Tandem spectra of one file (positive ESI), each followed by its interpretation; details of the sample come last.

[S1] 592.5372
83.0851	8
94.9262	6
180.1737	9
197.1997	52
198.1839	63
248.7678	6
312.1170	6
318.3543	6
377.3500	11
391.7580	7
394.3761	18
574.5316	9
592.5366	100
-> [M+H]+ of C36H69N3O3; best candidate, uncertain: 1,14,27-triazacyclononatriacontane-2,15,28-trione, O=C1CCCCCCCCCCCNC(=O)CCCCCCCCCCCNC(=O)CCCCCCCCCCCN1. RT = 7.8 min.
Peak assignments: 592.5366 precursor; 574.5316 C36H68N3O2+; 394.3761 C24H48N3O+; 377.3500 C24H45N2O+; 198.1839 C12H24NO+; 180.1737 C12H22N+; 83.0851 C6H11+
Chance of each structure for C36H69N3O3 [M+H]+: 1,14,27-triazacyclononatriacontane-2,15,28-trione, O=C1CCCCCCCCCCCNC(=O)CCCCCCCCCCCNC(=O)CCCCCCCCCCCN1 (52%); not listed (48%)

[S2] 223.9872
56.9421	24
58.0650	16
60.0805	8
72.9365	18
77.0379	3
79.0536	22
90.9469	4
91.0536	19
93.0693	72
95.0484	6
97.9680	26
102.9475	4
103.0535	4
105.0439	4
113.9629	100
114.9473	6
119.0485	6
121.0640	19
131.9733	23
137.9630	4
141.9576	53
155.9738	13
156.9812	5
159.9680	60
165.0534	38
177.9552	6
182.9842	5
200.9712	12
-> Reads as inorganic or metal-containing ion. RT = 7.8 min

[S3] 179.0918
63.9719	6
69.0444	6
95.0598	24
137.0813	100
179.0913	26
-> Likely formula C8H10N4O ([M+H]+, ion C8H11N4O+). RT = 7.8 min.
Peak assignments: 179.0913 precursor; 137.0813 C6H9N4+; 95.0598 C5H7N2+; 69.0444 C3H5N2+

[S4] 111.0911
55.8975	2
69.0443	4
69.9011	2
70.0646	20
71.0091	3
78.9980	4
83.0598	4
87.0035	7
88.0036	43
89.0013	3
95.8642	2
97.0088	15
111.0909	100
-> Best ion formula, uncertain: C6H11N2+. May be an in-source fragment. RT = 7.8 min

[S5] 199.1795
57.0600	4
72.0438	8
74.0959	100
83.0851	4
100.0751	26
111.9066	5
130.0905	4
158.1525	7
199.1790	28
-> Likely formula C11H22N2O ([M+H]+, ion C11H23N2O+). RT = 8.0 min.
Peak assignments: 199.1790 precursor; 100.0751 C5H10NO+; 83.0851 C6H11+; 74.0959 C4H12N+; 72.0438 C3H6NO+
Chance of each structure for C11H22N2O [M+H]+: 3-cyclohexyl-1,1-diethylurea, CCN(CC)C(=O)NC1CCCCC1 (36%); not listed (64%)

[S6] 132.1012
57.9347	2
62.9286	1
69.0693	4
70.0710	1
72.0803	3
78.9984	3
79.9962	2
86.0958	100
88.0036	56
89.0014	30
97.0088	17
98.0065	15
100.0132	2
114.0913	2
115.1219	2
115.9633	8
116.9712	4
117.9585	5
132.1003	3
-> Likely formula C6H13NO2 ([M+H]+, ion C6H14NO2+). Much of the strong signal is not assigned to this ion. RT = 8.1 min

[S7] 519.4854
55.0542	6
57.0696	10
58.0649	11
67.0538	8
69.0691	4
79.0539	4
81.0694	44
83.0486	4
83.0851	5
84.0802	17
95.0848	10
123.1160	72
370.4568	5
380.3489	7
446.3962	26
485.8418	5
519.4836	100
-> Fragments with one fitting formula: 84.0802 C5H10N+, 83.0851 C6H11+, 69.0691 C5H9+, 58.0649 C3H8N+, 57.0696 C4H9+, 55.0542 C4H7+. Often a marker: 84.0802 (lysine or pipecolate immonium); isomers are possible. Tentative formulas, best first: C33H63N2O2+, score 0.26. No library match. RT = 8.2 min

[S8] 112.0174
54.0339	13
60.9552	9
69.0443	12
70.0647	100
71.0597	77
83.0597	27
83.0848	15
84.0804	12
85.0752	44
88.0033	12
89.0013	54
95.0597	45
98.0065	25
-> Formula: undetermined. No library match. RT = 8.2 min

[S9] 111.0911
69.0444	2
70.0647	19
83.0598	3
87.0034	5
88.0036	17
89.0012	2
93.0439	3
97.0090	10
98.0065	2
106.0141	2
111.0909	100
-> Ion formula C6H11N2+; adduct and structure open. RT = 8.3 min

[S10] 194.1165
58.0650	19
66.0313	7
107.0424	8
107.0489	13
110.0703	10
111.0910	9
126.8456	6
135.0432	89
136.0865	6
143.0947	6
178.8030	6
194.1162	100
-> [M]+ of C11H16NO2; a weak lead is (4-carboxyphenyl)methyl-trimethylazanium, C[N+](C)(C)Cc1ccc(C(=O)O)cc1 or something close to it. RT = 8.3 min.
Peak assignments: 194.1162 precursor; 135.0432 C8H7O2+; 107.0489 C7H7O+; 58.0650 C3H8N+
Chance of each structure for C11H16NO2 [M]+: (4-carboxyphenyl)methyl-trimethylazanium, C[N+](C)(C)Cc1ccc(C(=O)O)cc1 (33%); (3-carboxyphenyl)methyl-trimethylazanium, C[N+](C)(C)Cc1cccc(C(=O)O)c1 (6%); not listed (61%)

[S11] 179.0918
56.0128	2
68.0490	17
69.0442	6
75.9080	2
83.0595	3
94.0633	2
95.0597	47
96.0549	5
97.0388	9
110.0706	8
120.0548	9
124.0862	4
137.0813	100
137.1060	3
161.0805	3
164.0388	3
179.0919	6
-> Neutral losses: C2H2O to 137.0813. Fragments with one fitting formula: 69.0442 C3H5N2+. Tentative formulas, best first: C8H11N4O+, score 0.09. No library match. RT = 8.3 min

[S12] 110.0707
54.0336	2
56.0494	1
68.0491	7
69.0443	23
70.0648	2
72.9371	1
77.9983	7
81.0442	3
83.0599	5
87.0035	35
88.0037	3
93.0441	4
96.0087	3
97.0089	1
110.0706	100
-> Ion formula C5H8N3+; adduct and structure open. RT = 8.3 min

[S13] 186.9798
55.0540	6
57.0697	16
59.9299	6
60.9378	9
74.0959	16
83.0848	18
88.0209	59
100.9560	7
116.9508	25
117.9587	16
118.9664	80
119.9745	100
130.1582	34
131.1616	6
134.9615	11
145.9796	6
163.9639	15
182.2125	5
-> Reads as inorganic or metal-containing ion. RT = 8.3 min

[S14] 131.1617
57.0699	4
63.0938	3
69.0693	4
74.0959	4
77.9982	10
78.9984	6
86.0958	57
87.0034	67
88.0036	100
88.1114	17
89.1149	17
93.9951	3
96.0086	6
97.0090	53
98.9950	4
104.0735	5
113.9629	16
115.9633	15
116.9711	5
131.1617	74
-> Neutral losses: C3H6 to 89.1149. Formula: undetermined. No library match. RT = 8.3 min

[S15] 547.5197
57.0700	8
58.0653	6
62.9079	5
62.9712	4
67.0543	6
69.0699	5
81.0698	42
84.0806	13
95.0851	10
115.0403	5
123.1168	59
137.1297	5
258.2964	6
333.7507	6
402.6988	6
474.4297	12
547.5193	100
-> Likely formula C35H66N2O2 ([M+H]+, ion C35H67N2O2+). RT = 8.4 min.
Peak assignments: 547.5193 precursor; 474.4297 C31H56NO2+; 123.1168 C9H15+; 95.0851 C7H11+; 84.0806 C5H10N+; 81.0698 C6H9+; 69.0699 C5H9+; 67.0543 C5H7+; 58.0653 C3H8N+; 57.0700 C4H9+
Chance of each structure for C35H66N2O2 [M+H]+: CCCCCCCCCCCCCCCCCCCCCCC1CC(=O)N(C2CC(C)(C)NC(C)(C)C2)C1=O (in silico) (15%); CCCCCCCCCCCCCCCCC(C)C(C)CC1C(=O)N(C2CC(C)(C)NC(C)(C)C2)C(=O)C1C (5%); CCCCCCCCCCCCCCCCCCC(C)CC1C(=O)N(C2CC(C)(C)NC(C)(C)C2)C(=O)C1C (4%); not listed (76%)

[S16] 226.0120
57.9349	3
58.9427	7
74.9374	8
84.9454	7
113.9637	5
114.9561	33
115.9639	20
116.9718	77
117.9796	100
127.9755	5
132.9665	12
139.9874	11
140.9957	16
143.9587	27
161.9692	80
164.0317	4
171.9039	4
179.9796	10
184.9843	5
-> Reads as inorganic or metal-containing ion. RT = 8.5 min

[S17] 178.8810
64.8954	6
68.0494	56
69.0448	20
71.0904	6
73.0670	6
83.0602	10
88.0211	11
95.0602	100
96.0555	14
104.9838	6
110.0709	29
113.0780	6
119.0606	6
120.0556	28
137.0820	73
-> Formula: undetermined. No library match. RT = 8.6 min

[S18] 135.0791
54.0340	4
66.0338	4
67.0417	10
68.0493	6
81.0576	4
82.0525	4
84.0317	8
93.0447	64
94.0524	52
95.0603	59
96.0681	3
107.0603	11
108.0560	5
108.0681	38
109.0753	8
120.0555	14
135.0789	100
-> Neutral losses: HCN to 108.0681. Fragments with one fitting formula: 95.0603 C5H7N2+, 68.0493 C4H6N+, 66.0338 C4H4N+. Formula: undetermined. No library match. RT = 8.8 min

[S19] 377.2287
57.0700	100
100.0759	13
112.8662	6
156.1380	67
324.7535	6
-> Fragments with one fitting formula: 57.0700 C4H9+. Tentative formulas, best first: C17H33N2O7+, score 0.19. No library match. RT = 8.8 min

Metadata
Instrument: Q Exactive
Sample: run type: blank
Title: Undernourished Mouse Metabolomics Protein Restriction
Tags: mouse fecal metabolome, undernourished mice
